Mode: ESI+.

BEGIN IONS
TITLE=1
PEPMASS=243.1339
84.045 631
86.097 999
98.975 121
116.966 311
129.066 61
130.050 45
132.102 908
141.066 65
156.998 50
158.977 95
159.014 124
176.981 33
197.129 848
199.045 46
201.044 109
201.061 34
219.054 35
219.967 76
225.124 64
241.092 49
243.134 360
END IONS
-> C11H19N2O4+; most likely C11H18N2O4 as [M+H]+. No structure assigned.
Ranked candidates for C11H18N2O4 [M+H]+: 3-(5-butan-2-yl-3,6-dioxopiperazin-2-yl)propanoic acid, CCC(C)C1NC(=O)C(CCC(=O)O)NC1=O, p=7%; PyroglutamylIsoleucine, CCC(C)C(NC(=O)C1CCC(=O)N1)C(=O)O, p=6%; Pyroglutamylleucine, CC(C)CC(NC(=O)C1CCC(=O)N1)C(=O)O, p=5%; none of these, p=82%
Peaks: 243.134 C11H19N2O4+ (precursor); 225.124 C11H17N2O3+ (H2O lost); 197.129 C10H17N2O2+ (CH2O2 lost); 141.066 C6H9N2O2+ (C5H10O2 lost); 132.102 C6H14NO2+ (C5H5NO2 lost); 130.050 C5H8NO3+ (C6H11NO lost); 129.066 C5H9N2O2+ (C6H10O2 lost); 86.097 C5H12N+ (C6H7NO4 lost); 84.045 C4H6NO+ (C7H13NO3 lost)

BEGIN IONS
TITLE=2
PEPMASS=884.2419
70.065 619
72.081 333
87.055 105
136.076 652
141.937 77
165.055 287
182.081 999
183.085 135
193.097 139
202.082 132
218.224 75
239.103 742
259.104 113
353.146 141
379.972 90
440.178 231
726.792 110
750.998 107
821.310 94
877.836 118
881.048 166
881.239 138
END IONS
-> Fragments with one fitting formula: 136.076 C8H10NO+, 87.055 C3H7N2O+, 72.081 C4H10N+, 70.065 C4H8N+. No formula scored well. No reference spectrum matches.

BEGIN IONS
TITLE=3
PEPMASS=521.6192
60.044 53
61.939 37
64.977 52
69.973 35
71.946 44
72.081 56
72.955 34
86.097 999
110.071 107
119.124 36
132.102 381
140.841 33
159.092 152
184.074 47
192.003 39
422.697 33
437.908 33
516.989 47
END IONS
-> Fragments with one fitting formula: 159.092 C10H11N2+, 132.102 C6H14NO2+, 110.071 C5H8N3+, 86.097 C5H12N+, 72.081 C4H10N+, 60.044 C2H6NO+. No formula scored well. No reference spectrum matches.

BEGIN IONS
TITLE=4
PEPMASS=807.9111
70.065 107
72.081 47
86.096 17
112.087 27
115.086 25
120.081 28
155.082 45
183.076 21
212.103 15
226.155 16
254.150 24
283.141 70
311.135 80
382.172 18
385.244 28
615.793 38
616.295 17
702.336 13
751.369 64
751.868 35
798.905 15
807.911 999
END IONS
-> Fragments with one fitting formula: 155.082 C7H11N2O2+, 120.081 C8H10N+, 115.086 C5H11N2O+, 112.087 C5H10N3+, 86.096 C5H12N+, 72.081 C4H10N+, 70.065 C4H8N+. No formula scored well. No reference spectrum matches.

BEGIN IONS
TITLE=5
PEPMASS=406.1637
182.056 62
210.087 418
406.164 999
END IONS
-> Best ion formula, uncertain: C19H25ClN5O3+.
Peaks: 406.164 C19H25ClN5O3+ (precursor); 210.087 C9H12N3O3+ (C10H13ClN2 lost); 182.056 C7H8N3O3+

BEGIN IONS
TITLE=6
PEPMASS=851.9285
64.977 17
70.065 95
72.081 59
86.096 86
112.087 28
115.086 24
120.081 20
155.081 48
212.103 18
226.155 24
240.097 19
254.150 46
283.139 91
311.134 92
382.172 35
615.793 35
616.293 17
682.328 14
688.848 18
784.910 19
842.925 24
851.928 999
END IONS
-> Fragments with one fitting formula: 155.081 C7H11N2O2+, 120.081 C8H10N+, 115.086 C5H11N2O+, 112.087 C5H10N3+, 86.096 C5H12N+, 72.081 C4H10N+, 70.065 C4H8N+. No formula scored well. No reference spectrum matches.

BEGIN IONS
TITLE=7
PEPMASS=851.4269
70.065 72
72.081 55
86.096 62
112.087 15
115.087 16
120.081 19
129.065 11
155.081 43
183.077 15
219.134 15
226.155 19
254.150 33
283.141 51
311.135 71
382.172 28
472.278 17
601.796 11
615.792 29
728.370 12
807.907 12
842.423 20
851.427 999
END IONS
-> Best ion formula, uncertain: C40H60N8NaO11+.
Peaks: 851.427 C40H60N8NaO11+ (precursor); 728.370 C34H53N6NaO10+•; 254.150 C12H20N3O3+; 226.155 C11H20N3O2+; 183.077 C8H11N2O3+; 155.081 C7H11N2O2+; 129.065 C5H9N2O2+; 120.081 C8H10N+; 115.087 C5H11N2O+; 112.087 C5H10N3+; 86.096 C5H12N+; 72.081 C4H10N+; 70.065 C4H8N+

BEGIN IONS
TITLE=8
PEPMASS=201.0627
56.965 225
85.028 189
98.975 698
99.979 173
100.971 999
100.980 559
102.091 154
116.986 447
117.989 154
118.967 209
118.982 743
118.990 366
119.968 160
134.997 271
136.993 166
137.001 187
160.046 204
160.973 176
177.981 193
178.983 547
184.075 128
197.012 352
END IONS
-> Fragments with one fitting formula: 85.028 C4H5O2+. No formula scored well. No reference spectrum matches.

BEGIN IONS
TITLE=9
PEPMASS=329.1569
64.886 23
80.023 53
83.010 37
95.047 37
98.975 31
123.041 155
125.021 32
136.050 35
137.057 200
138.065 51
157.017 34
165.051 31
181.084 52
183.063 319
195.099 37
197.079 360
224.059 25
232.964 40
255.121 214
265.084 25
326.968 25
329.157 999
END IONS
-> C14H26NaO7+; most likely C14H26O7 as [M+Na]+. No structure assigned.
Peaks: 329.157 C14H26NaO7+ (precursor); 255.121 C11H20NaO5+ (C3H6O2 lost); 197.079 C8H14NaO4+ (C6H12O3 lost); 195.099 C9H16NaO3+ (C5H10O4 lost); 183.063 C7H12NaO4+ (C7H14O3 lost); 181.084 C8H14NaO3+ (C6H12O4 lost); 165.051 C7H10NaO3+ (C7H16O4 lost); 137.057 C6H10NaO2+ (C8H16O5 lost); 125.021 C4H6NaO3+; 123.041 C5H8NaO2+; 95.047 C4H8NaO+; 83.010 C2H4NaO2+

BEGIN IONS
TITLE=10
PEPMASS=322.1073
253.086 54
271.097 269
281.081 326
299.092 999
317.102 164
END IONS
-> Likely metal adduct ion.

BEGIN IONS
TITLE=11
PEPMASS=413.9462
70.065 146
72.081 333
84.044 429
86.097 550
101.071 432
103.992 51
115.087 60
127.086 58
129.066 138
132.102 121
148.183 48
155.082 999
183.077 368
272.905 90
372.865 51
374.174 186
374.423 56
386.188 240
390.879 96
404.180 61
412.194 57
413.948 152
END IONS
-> Fragments with one fitting formula: 155.082 C7H11N2O2+, 132.102 C6H14NO2+, 129.066 C5H9N2O2+, 127.086 C6H11N2O+, 115.087 C5H11N2O+, 101.071 C4H9N2O+, 86.097 C5H12N+, 84.044 C4H6NO+, 72.081 C4H10N+, 70.065 C4H8N+. No formula scored well. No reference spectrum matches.

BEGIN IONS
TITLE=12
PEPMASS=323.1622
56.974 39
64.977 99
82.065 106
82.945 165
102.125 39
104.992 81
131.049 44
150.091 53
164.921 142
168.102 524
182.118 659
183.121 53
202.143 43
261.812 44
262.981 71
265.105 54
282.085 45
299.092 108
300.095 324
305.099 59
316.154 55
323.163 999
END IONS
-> Fragments with one fitting formula: 150.091 C9H12NO+, 82.065 C5H8N+. No formula scored well. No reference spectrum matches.

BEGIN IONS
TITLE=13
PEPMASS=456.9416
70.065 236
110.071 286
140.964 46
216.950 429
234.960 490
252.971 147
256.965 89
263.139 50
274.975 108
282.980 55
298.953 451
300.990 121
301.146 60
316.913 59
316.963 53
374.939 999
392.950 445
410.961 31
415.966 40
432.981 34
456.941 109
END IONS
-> Likely inorganic or metal-containing ion.

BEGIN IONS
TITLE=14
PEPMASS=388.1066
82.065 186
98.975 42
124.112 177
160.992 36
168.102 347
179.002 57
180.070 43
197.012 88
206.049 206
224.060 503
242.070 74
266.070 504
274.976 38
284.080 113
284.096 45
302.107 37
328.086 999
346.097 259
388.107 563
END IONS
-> Best ion formula, uncertain: C17H18N5O4S+.
Ranked candidates for C17H17N5O4S [M+H]+: CC(=O)OCCCn1c(Sc2ccc3c(c2)OCO3)nc2c(N)ncnc21, p=21%; none of these, p=79%
Peaks: 388.107 C17H18N5O4S+ (precursor); 346.097 C15H16N5O3S+ (C2H2O lost); 328.086 C15H14N5O2S+ (C2H4O2 lost); 284.080 C10H14N5O3S+ (C7H4O lost); 266.070 C10H12N5O2S+ (C7H6O2 lost); 224.060 C8H10N5OS+ (C9H8O3 lost); 197.012 C6H5N4O2S+ (C11H13NO2 lost); 168.102 C9H14NO2+; 98.975 H3O4S+; 82.065 C5H8N+

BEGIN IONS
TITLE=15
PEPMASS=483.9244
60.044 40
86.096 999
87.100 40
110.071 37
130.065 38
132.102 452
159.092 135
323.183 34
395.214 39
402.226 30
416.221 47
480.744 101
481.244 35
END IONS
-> Fragments with one fitting formula: 159.092 C10H11N2+, 132.102 C6H14NO2+, 86.096 C5H12N+. No formula scored well. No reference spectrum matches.

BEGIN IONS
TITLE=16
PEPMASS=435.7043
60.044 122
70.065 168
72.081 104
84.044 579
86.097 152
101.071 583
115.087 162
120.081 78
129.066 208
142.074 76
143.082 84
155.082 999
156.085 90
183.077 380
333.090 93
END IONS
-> Fragments with one fitting formula: 155.082 C7H11N2O2+, 143.082 C6H11N2O2+, 129.066 C5H9N2O2+, 120.081 C8H10N+, 115.087 C5H11N2O+, 101.071 C4H9N2O+, 86.097 C5H12N+, 84.044 C4H6NO+, 72.081 C4H10N+, 70.065 C4H8N+, 60.044 C2H6NO+. No formula scored well. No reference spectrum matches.

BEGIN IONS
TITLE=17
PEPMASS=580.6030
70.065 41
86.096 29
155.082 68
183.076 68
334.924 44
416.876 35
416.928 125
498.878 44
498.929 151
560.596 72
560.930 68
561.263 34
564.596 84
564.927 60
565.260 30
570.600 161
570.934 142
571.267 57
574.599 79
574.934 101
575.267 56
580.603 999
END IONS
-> Likely inorganic or metal-containing ion.

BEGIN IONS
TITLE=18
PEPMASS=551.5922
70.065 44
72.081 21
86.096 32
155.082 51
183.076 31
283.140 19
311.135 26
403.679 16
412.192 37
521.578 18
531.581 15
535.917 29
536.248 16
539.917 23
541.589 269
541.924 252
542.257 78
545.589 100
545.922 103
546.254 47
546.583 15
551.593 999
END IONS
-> Likely inorganic or metal-containing ion.

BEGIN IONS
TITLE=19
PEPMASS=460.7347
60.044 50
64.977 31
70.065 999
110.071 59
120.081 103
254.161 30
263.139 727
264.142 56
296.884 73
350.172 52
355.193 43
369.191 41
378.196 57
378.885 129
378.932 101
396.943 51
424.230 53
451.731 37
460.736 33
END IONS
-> Fragments with one fitting formula: 120.081 C8H10N+, 110.071 C5H8N3+, 70.065 C4H8N+, 60.044 C2H6NO+. No formula scored well. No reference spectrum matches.

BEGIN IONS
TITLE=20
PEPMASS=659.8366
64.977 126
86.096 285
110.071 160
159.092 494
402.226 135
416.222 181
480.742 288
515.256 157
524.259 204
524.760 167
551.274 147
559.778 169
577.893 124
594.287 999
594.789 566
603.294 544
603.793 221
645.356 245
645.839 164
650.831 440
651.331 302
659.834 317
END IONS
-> Fragments with one fitting formula: 159.092 C10H11N2+, 110.071 C5H8N3+, 86.096 C5H12N+. No formula scored well. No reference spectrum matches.

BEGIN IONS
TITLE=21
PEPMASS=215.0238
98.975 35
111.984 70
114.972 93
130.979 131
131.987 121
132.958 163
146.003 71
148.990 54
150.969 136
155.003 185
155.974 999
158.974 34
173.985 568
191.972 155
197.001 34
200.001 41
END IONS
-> Likely inorganic or metal-containing ion.

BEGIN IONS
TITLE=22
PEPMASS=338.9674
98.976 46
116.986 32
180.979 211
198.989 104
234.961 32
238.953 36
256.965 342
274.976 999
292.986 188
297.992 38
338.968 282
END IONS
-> Likely inorganic or metal-containing ion.
